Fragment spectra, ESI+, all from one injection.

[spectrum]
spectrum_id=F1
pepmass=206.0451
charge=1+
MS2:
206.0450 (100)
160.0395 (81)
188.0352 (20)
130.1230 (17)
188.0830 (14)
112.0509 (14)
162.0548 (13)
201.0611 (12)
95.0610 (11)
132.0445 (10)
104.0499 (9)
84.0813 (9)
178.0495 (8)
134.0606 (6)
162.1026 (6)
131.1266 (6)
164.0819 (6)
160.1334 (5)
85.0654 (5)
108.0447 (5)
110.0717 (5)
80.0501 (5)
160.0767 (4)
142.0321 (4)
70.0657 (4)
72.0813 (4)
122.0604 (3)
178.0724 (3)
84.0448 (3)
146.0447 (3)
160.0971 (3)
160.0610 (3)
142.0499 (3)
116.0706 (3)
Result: Likely formula C10H7NO4 ([M+H]+, ion C10H8NO4+). RT 0.5 min.
Fragment ions: 206.0450 = precursor | 188.0352 = C10H6NO3+ loss of H2O | 178.0495 = C9H8NO3+ loss of CO | 162.0548 = C9H8NO2+ loss of CO2 | 160.0395 = C9H6NO2+ loss of CH2O2 | 134.0606 = C8H8NO+ loss of C2O3 | 132.0445 = C8H6NO+ loss of C2H2O3 | 122.0604 = C7H8NO+ loss of C3O3 | 108.0447 = C6H6NO+ loss of C4H2O3 | 104.0499 = C7H6N+

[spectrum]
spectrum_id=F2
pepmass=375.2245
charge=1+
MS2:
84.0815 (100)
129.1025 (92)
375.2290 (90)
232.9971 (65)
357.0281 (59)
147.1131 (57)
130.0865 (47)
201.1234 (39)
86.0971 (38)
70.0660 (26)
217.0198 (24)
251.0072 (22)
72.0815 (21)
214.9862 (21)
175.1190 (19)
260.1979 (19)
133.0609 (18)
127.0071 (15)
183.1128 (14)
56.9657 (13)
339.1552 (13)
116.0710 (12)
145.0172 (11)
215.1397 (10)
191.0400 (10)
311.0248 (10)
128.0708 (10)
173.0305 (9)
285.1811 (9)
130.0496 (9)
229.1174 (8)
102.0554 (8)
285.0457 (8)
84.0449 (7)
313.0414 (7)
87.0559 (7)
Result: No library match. No confident formula. Low-mass fragments fit 147.1131 C6H15N2O2+, 130.0865 C6H12NO2+, 130.0496 C5H8NO3+, 129.1025 C6H13N2O+, 128.0708 C6H10NO2+, 116.0710 C5H10NO2+, 102.0554 C4H8NO2+, 87.0559 C3H7N2O+, 86.0971 C5H12N+, 84.0815 C5H10N+, 84.0449 C4H6NO+, 72.0815 C4H10N+. RT 0.4 min.

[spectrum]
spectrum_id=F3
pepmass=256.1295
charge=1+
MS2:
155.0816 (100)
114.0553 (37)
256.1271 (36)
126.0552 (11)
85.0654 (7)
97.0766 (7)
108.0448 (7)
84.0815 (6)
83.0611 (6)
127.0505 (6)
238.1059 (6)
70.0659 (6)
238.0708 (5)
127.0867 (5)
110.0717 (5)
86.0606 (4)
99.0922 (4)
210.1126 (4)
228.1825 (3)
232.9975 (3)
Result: Likely formula C11H17N3O4 ([M+H]+, ion C11H18N3O4+). Likely class: Carboxylic acids and derivatives. RT 0.4 min.
Fragment ions: 256.1271 = precursor | 155.0816 = C7H11N2O2+ | 127.0867 = C6H11N2O+ | 127.0505 = C5H7N2O2+ | 126.0552 = C6H8NO2+ | 114.0553 = C5H8NO2+ | 110.0717 = C5H8N3+ | 108.0448 = C6H6NO+ | 99.0922 = C5H11N2+ | 97.0766 = C5H9N2+ | 86.0606 = C4H8NO+ | 85.0654 = C5H9O+ | 84.0815 = C5H10N+ | 83.0611 = C4H7N2+ | 70.0659 = C4H8N+

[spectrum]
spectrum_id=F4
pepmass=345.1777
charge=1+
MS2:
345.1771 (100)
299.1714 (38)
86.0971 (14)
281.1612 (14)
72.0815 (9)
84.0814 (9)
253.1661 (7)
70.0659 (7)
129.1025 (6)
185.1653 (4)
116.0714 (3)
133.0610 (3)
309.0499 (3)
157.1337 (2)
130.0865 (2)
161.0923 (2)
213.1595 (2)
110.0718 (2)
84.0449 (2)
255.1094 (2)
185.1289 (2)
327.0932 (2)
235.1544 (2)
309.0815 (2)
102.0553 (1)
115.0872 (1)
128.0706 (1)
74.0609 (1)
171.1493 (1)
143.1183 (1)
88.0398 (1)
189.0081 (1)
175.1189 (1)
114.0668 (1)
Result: Best ion formula, uncertain: C14H25N4O6+. RT 0.5 min.
Fragment ions: 345.1771 = precursor | 299.1714 = C13H23N4O4+ loss of CH2O2 | 281.1612 = C13H21N4O3+ loss of CH2O2 + H2O | 255.1094 = C10H15N4O4+ loss of C4H10O2 | 253.1661 = C12H21N4O2+ loss of C2H4O4 | 235.1544 = C11H23O5+ | 213.1595 = C11H21N2O2+ | 185.1653 = C10H21N2O+ | 185.1289 = C9H17N2O2+ | 161.0923 = C6H13N2O3+ | 157.1337 = C8H17N2O+ | 133.0610 = C4H9N2O3+ | 130.0865 = C6H12NO2+ | 129.1025 = C6H13N2O+ | 116.0714 = C5H10NO2+ | 110.0718 = C5H8N3+ | 86.0971 = C5H12N+ | 84.0814 = C5H10N+ | 84.0449 = C4H6NO+ | 72.0815 = C4H10N+ | 70.0659 = C4H8N+

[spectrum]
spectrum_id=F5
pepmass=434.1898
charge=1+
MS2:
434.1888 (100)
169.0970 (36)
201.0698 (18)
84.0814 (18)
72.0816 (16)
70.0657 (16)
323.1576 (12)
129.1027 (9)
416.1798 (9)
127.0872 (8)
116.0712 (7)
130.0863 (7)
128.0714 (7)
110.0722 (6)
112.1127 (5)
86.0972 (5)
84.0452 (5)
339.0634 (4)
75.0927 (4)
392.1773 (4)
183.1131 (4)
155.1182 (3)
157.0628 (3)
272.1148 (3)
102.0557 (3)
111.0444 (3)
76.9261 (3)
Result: Likely formula C17H31N5O4S2 ([M+H]+, ion C17H32N5O4S2+). A better scan would help confirm this. RT 0.4 min.
Fragment ions: 434.1888 = precursor | 416.1798 = C17H30N5O3S2+ loss of H2O | 323.1576 = C12H27N4O2S2+ | 272.1148 = C13H22NOS2+ | 183.1131 = C9H15N2O2+ | 169.0970 = C8H13N2O2+ | 155.1182 = C8H15N2O+ | 130.0863 = C6H12NO2+ | 129.1027 = C6H13N2O+ | 128.0714 = C6H10NO2+ | 127.0872 = C6H11N2O+ | 116.0712 = C5H10NO2+ | 112.1127 = C7H14N+ | 111.0444 = C6H7O2+ | 110.0722 = C5H8N3+ | 102.0557 = C4H8NO2+ | 86.0972 = C5H12N+ | 84.0814 = C5H10N+ | 84.0452 = C4H6NO+ | 75.0927 = C3H11N2+ | 72.0816 = C4H10N+ | 70.0657 = C4H8N+

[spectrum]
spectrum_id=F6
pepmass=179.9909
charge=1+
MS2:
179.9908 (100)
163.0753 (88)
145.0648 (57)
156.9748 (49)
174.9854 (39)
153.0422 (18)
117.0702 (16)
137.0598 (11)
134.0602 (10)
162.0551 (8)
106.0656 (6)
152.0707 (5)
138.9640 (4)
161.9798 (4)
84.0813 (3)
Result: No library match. No confident formula. RT 0.3 min.

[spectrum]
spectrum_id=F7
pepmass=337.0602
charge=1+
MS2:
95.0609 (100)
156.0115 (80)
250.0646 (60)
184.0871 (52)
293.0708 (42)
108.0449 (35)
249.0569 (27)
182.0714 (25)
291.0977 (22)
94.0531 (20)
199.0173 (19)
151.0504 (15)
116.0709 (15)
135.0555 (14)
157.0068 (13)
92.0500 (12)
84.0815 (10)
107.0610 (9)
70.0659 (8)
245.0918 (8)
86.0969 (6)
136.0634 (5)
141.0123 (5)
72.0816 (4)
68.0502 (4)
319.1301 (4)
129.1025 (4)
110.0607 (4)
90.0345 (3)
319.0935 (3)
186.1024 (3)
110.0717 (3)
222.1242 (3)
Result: Likely formula C13H12N4O5S ([M+H]+, ion C13H13N4O5S+). RT 0.5 min.
Fragment ions: 293.0708 = C12H13N4O3S+ loss of CO2 | 250.0646 = C11H12N3O2S+ loss of C2HNO3 | 249.0569 = C11H11N3O2S+• | 245.0918 = C13H13N2O3+ loss of N2O2S | 199.0173 = C7H7N2O3S+ | 184.0871 = C11H10N3+ | 182.0714 = C11H8N3+ | 157.0068 = C5H5N2O2S+ | 156.0115 = C6H6NO2S+ | 151.0504 = C7H7N2O2+ | 141.0123 = C5H5N2OS+ | 135.0555 = C7H7N2O+ | 108.0449 = C6H6NO+ | 107.0610 = C6H7N2+ | 95.0609 = C5H7N2+ | 94.0531 = C5H6N2+• | 92.0500 = C6H6N+ | 70.0659 = C4H8N+ | 68.0502 = C4H6N+

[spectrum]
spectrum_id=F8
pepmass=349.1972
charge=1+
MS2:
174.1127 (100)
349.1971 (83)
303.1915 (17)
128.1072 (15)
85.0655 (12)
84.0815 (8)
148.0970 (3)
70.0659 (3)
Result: Likely formula C15H28N2O7 ([M+H]+, ion C15H29N2O7+). Likely class: Carboxylic acids and derivatives. RT 0.4 min.
Fragment ions: 349.1971 = precursor | 303.1915 = C14H27N2O5+ loss of CH2O2 | 174.1127 = C8H16NO3+ | 128.1072 = C7H14NO+ | 85.0655 = C5H9O+ | 84.0815 = C5H10N+

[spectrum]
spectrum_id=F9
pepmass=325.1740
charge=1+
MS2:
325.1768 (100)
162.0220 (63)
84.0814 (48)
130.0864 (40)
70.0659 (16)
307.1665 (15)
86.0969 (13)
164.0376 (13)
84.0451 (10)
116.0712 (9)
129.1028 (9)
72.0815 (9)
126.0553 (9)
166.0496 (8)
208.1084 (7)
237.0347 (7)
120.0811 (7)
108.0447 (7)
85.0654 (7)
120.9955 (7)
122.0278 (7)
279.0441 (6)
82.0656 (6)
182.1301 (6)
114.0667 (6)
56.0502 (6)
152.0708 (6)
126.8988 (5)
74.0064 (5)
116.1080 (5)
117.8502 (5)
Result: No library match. No confident formula. Low-mass fragments fit 130.0864 C6H12NO2+, 129.1028 C6H13N2O+, 126.0553 C6H8NO2+, 120.0811 C8H10N+, 116.0712 C5H10NO2+, 114.0667 C4H8N3O+, 108.0447 C6H6NO+, 86.0969 C5H12N+, 85.0654 C5H9O+, 84.0814 C5H10N+, 84.0451 C4H6NO+, 82.0656 C5H8N+, 72.0815 C4H10N+, 70.0659 C4H8N+, 56.0502 C3H6N+. RT 0.6 min.

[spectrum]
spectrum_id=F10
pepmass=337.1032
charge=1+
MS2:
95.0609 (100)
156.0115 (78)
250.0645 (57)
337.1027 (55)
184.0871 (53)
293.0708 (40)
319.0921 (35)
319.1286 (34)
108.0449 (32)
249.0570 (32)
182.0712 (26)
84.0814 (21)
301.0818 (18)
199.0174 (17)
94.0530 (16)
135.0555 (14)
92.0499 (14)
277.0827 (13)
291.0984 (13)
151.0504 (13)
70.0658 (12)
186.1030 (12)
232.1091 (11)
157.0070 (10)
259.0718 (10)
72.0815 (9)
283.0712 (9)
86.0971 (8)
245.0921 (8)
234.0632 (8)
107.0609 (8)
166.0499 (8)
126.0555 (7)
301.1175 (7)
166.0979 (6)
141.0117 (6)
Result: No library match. No confident formula. Precursor loses H2O to 319.0921, 2 H2O to 301.0818, CH2O2 to 291.0984, C2H4O2 to 277.0827. Low-mass fragments fit 166.0979 C8H12N3O+, 126.0555 C6H8NO2+, 108.0449 C6H6NO+, 107.0609 C6H7N2+, 95.0609 C5H7N2+, 92.0499 C6H6N+, 86.0971 C5H12N+, 84.0814 C5H10N+, 72.0815 C4H10N+, 70.0658 C4H8N+. RT 0.6 min.

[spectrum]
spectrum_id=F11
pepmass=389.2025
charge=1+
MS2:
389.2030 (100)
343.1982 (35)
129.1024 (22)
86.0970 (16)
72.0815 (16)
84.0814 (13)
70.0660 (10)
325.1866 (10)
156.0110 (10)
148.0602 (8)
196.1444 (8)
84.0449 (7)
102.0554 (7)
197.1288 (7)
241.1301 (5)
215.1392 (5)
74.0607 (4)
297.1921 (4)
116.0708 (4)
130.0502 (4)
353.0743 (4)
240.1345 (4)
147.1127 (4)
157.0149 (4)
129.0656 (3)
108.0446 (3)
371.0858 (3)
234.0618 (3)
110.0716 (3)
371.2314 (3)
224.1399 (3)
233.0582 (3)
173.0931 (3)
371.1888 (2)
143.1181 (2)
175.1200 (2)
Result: Best ion formula, uncertain: C16H29N4O7+. RT 0.6 min.
Fragment ions: 389.2030 = precursor | 343.1982 = C15H27N4O5+ loss of CH2O2 | 325.1866 = C15H25N4O4+ loss of CH2O2 + H2O | 241.1301 = C10H17N4O3+ | 240.1345 = C11H18N3O3+ | 234.0618 = C8H12NO7+ | 224.1399 = C11H18N3O2+ | 215.1392 = C10H19N2O3+ | 197.1288 = C10H17N2O2+ | 196.1444 = C10H18N3O+ | 175.1200 = C6H15N4O2+ | 173.0931 = C7H13N2O3+ | 148.0602 = C5H10NO4+ | 147.1127 = C6H15N2O2+ | 143.1181 = C7H15N2O+ | 130.0502 = C5H8NO3+ | 129.1024 = C6H13N2O+ | 129.0656 = C5H9N2O2+ | 116.0708 = C5H10NO2+ | 110.0716 = C5H8N3+ | 108.0446 = C6H6NO+ | 102.0554 = C4H8NO2+ | 86.0970 = C5H12N+ | 84.0814 = C5H10N+ | 84.0449 = C4H6NO+ | 74.0607 = C3H8NO+ | 72.0815 = C4H10N+ | 70.0660 = C4H8N+

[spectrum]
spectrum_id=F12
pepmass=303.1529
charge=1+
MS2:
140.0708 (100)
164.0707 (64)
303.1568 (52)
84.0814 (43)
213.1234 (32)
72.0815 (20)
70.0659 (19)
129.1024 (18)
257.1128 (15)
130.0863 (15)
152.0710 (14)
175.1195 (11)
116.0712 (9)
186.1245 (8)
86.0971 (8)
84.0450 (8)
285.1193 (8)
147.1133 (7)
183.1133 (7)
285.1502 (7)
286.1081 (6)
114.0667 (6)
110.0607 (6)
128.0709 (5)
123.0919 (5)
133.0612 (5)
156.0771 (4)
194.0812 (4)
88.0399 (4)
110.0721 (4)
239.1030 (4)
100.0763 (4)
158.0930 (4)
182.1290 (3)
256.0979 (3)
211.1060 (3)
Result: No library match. No confident formula. Low-mass fragments fit 147.1133 C6H15N2O2+, 130.0863 C6H12NO2+, 129.1024 C6H13N2O+, 116.0712 C5H10NO2+, 114.0667 C4H8N3O+, 110.0607 C6H8NO+, 86.0971 C5H12N+, 84.0814 C5H10N+, 84.0450 C4H6NO+, 72.0815 C4H10N+. RT 0.4 min.

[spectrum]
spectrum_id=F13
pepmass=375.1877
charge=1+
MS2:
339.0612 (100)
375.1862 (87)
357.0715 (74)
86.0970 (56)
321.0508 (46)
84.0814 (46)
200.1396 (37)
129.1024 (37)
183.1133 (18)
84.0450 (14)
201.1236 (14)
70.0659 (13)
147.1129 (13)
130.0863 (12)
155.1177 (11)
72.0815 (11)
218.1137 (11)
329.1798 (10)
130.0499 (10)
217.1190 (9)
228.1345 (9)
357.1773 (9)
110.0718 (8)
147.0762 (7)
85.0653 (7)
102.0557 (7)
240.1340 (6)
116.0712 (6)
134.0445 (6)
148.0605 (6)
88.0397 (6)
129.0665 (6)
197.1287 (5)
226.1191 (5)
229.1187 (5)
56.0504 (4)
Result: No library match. No confident formula. Low-mass fragments fit 147.1129 C6H15N2O2+, 147.0762 C5H11N2O3+, 130.0863 C6H12NO2+, 130.0499 C5H8NO3+, 129.1024 C6H13N2O+, 129.0665 C5H9N2O2+, 116.0712 C5H10NO2+, 110.0718 C5H8N3+, 102.0557 C4H8NO2+, 88.0397 C3H6NO2+, 86.0970 C5H12N+, 85.0653 C5H9O+, 84.0814 C5H10N+, 84.0450 C4H6NO+, 72.0815 C4H10N+, 70.0659 C4H8N+. RT 0.5 min.

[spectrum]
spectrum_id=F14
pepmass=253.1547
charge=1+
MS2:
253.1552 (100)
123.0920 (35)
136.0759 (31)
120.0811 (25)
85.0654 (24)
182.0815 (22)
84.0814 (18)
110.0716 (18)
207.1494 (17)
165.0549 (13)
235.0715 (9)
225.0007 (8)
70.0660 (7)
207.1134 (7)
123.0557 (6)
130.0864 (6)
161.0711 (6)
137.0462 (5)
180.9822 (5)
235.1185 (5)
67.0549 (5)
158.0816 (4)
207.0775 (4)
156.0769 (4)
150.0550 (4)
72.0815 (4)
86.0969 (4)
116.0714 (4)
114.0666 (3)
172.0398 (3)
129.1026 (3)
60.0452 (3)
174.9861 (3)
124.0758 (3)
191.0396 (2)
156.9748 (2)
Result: Best ion formula, uncertain: C13H21N2O3+. RT 0.4 min.
Ranked candidates for C13H20N2O3 [M+H]+: NCCCCNC(Cc1ccc(O)cc1)C(=O)O: 12% | none of these: 88%
Fragment ions: 253.1552 = precursor | 207.1494 = C12H19N2O+ loss of CH2O2 | 207.1134 = C11H15N2O2+ loss of C2H6O | 182.0815 = C9H12NO3+ loss of C4H9N | 165.0549 = C9H9O3+ loss of C4H12N2 | 158.0816 = C7H12NO3+ loss of C6H9N | 150.0550 = C8H8NO2+ | 136.0759 = C8H10NO+ | 130.0864 = C6H12NO2+ | 129.1026 = C6H13N2O+ | 124.0758 = C7H10NO+ | 123.0920 = C7H11N2+ | 123.0557 = C6H7N2O+ | 120.0811 = C8H10N+ | 116.0714 = C5H10NO2+ | 86.0969 = C5H12N+ | 85.0654 = C5H9O+ | 84.0814 = C5H10N+ | 72.0815 = C4H10N+ | 70.0660 = C4H8N+ | 67.0549 = C5H7+ | 60.0452 = C2H6NO+

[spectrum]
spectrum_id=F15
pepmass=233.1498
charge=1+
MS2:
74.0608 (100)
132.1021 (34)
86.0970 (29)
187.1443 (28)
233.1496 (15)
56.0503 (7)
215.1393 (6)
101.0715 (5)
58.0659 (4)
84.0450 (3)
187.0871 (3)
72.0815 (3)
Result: Likely formula C10H20N2O4 ([M+H]+, ion C10H21N2O4+). Likely class: Carboxylic acids and derivatives. RT 0.5 min.
Ranked candidates for C10H20N2O4 [M+H]+: Threonylleucine, CC(C)CC(NC(=O)C(N)C(C)O)C(=O)O: 30% | Thr-Ile, CCC(C)C(NC(=O)C(N)C(C)O)C(=O)O: 10% | none of these: 60%
Fragment ions: 233.1496 = precursor | 215.1393 = C10H19N2O3+ loss of H2O | 187.1443 = C9H19N2O2+ loss of CH2O2 | 132.1021 = C6H14NO2+ | 101.0715 = C4H9N2O+ | 86.0970 = C5H12N+ | 74.0608 = C3H8NO+ | 56.0503 = C3H6N+

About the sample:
Organism: Homo sapiens
MS platform: Q Exactive
Study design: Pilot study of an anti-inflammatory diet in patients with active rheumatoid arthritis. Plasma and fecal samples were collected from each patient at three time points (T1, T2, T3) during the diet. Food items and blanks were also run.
Time: visit T3
Clinical group: rheumatoid arthritis
Method: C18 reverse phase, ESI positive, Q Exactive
Treatment: anti-inflammatory diet
Extract: methanol-water (1:1)
Material: feces
Title: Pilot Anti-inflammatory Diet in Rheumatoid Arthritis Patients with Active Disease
Tags: rheumatoid arthritis, diet
